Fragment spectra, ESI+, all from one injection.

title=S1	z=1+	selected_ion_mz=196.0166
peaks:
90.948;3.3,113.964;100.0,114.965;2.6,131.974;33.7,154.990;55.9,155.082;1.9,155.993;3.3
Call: Likely inorganic or metal-containing ion. (p = 0.80). Retention time: 260 s.

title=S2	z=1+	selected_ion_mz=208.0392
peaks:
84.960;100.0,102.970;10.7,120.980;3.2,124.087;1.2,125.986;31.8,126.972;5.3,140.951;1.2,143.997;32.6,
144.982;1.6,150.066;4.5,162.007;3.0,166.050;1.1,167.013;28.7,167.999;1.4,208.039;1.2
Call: Probably not a sample metabolite as such: calcium adduct ion, CaC7H10N3O2+. (p = 0.60). Retention time: 255 s.

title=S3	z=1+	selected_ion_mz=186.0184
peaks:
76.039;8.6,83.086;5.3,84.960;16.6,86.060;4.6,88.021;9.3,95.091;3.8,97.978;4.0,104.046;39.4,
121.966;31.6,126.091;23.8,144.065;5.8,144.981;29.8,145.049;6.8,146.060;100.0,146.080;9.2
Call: Not annotated. Retention time: 253 s.

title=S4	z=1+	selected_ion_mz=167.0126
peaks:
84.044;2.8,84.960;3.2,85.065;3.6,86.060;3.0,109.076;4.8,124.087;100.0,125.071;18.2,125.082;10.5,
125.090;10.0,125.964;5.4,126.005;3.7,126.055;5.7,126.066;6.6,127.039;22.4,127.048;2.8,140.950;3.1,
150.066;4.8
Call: Unassigned. Retention time: 264 s.

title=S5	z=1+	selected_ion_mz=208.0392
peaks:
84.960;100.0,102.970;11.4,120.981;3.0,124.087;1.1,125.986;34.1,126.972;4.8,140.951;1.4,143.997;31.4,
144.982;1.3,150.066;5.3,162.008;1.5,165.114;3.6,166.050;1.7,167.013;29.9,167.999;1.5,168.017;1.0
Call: Probably not a sample metabolite as such: calcium adduct ion, CaC7H10N3O2+. (p = 0.60). Retention time: 260 s.

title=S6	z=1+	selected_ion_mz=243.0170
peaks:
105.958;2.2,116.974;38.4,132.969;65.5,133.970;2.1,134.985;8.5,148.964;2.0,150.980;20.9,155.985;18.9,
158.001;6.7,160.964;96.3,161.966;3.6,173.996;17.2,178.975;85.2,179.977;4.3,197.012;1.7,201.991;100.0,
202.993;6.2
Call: Likely inorganic or metal-containing ion. (p = 0.80). Retention time: 254 s.

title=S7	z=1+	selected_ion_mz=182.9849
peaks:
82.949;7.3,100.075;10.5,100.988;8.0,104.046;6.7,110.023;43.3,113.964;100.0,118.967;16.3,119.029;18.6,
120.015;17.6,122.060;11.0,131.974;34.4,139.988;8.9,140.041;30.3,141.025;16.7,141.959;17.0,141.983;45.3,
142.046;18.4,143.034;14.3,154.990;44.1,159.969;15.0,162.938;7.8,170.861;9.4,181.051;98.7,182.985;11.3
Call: Likely inorganic or metal-containing ion. This scan alone may not settle the call. (p = 0.78). Retention time: 250 s.

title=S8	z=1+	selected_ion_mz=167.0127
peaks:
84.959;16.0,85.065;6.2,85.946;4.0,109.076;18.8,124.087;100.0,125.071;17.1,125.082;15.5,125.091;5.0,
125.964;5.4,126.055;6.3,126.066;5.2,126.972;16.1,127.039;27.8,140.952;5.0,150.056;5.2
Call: Probably not a sample metabolite as such: iron adduct ion, FeC5H12ONa+. This scan alone may not settle the call. (p = 0.90). Retention time: 254 s.

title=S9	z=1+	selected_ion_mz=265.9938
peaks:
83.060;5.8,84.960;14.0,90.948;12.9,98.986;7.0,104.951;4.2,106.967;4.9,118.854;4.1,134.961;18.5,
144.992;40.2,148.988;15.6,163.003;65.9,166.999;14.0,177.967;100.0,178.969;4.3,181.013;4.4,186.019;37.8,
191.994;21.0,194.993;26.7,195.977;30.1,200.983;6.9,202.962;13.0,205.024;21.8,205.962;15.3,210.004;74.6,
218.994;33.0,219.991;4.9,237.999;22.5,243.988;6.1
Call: Neutral losses: CO to 237.999, C2H2O3 to 191.994. Retention time: 253 s.

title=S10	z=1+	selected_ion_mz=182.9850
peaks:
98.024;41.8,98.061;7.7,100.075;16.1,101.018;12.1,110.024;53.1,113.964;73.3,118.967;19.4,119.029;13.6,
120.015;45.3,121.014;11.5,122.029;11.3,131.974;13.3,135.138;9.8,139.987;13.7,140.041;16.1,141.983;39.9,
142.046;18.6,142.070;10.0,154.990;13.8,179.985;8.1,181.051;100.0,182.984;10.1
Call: Likely inorganic or metal-containing ion. This scan alone may not settle the call. (p = 0.78). Retention time: 255 s.

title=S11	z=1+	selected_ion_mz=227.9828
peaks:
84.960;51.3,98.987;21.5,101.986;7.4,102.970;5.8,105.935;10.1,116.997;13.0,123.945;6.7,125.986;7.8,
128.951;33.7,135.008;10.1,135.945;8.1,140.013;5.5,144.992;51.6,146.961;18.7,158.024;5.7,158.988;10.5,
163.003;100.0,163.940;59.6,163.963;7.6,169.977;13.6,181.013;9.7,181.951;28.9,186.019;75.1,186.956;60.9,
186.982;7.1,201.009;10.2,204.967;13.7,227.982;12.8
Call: Likely inorganic or metal-containing ion. (p = 0.80). Retention time: 251 s.

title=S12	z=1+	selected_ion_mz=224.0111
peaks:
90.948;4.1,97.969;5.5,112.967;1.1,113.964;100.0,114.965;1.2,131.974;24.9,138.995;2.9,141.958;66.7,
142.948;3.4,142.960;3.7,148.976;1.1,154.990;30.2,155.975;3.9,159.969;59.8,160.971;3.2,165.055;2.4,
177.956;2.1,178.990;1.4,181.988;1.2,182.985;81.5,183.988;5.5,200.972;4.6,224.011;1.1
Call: Likely inorganic or metal-containing ion. (p = 0.80). Retention time: 259 s.

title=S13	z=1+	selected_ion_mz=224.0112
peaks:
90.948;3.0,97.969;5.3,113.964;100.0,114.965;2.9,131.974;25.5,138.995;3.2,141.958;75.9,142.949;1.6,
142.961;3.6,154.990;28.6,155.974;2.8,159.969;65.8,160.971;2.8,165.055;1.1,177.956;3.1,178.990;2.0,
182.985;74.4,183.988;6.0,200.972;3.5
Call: Likely inorganic or metal-containing ion. (p = 0.80). Retention time: 254 s.

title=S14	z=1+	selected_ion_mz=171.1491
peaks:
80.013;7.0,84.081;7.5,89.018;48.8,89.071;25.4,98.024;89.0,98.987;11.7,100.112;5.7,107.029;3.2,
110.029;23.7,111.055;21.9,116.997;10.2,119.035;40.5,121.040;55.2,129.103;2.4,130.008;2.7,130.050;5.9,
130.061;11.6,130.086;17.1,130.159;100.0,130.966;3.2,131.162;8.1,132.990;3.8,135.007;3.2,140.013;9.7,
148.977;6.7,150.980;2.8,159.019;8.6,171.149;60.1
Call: Tentative composition C9H19N2O+. This spectrum alone may not be enough to confirm it. Much of the strong signal is not assigned to this ion. Retention time: 260 s.

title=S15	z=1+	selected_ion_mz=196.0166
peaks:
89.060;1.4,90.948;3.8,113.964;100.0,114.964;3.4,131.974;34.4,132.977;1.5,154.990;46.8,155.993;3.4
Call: Likely inorganic or metal-containing ion. (p = 0.80). Retention time: 254 s.

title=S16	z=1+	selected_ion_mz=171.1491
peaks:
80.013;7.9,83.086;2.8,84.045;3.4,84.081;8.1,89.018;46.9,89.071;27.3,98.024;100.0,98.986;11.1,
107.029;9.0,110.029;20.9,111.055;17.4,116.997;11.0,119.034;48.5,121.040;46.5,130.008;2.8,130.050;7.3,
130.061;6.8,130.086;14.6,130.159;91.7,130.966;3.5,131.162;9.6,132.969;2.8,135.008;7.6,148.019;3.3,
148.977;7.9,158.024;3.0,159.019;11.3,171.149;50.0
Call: Tentative composition C9H19N2O+. This spectrum alone may not be enough to confirm it. Much of the strong signal is not assigned to this ion. Retention time: 255 s.

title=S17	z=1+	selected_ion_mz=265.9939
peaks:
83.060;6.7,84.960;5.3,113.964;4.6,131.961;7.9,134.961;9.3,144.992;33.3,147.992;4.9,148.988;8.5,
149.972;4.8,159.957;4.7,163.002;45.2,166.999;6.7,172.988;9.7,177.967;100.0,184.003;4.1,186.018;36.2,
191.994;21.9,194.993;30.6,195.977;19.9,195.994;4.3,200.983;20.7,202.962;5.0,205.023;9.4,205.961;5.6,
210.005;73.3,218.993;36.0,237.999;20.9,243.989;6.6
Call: Neutral losses: CO to 237.999, C2H2O3 to 191.994. Retention time: 264 s.

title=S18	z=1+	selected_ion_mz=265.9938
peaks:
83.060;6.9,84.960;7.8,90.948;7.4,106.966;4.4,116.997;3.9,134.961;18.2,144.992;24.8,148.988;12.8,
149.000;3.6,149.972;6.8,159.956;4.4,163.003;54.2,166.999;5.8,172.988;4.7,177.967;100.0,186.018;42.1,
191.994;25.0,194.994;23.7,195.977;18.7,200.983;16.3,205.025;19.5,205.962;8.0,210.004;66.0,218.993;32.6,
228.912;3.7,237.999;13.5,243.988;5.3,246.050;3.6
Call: Neutral losses: CO to 237.999, C2H2O3 to 191.994. Retention time: 259 s.

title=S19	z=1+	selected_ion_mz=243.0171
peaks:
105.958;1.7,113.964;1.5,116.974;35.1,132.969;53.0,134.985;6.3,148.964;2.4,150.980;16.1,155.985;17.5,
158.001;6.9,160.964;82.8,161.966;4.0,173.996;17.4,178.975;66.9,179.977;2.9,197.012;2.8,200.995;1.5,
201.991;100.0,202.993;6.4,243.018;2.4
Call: Likely inorganic or metal-containing ion. (p = 0.80). Retention time: 260 s.

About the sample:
Mass spectrometer: Q Exactive
Study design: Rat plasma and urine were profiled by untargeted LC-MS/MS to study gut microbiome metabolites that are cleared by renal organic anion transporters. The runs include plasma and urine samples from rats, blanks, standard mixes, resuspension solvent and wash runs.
Run type: blank
Method: C18 RP-UHPLC, Q Exactive, positive mode
Repository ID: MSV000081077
